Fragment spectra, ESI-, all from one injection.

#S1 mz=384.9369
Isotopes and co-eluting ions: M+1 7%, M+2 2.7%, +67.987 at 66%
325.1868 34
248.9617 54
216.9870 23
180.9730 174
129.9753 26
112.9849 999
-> Probably not a sample metabolite as such: salt cluster ion, C6O6F9Na2-. Eluted at 19.1 min. CE 25.

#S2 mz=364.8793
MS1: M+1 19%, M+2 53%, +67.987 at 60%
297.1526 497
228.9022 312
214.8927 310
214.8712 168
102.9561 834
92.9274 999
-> Reads as inorganic or metal-containing ion. Eluted at 19.1 min. CE 25.

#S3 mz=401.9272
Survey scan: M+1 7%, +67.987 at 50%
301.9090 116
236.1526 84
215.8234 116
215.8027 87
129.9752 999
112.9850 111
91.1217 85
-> Probably not a sample metabolite as such: salt cluster ion, C5H5NO13Na5-. Eluted at 19.1 min. CE 25.

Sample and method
Organism: Homo sapiens
Mass spectrometer: ABI Sciex 6600 TripleTOF
Sample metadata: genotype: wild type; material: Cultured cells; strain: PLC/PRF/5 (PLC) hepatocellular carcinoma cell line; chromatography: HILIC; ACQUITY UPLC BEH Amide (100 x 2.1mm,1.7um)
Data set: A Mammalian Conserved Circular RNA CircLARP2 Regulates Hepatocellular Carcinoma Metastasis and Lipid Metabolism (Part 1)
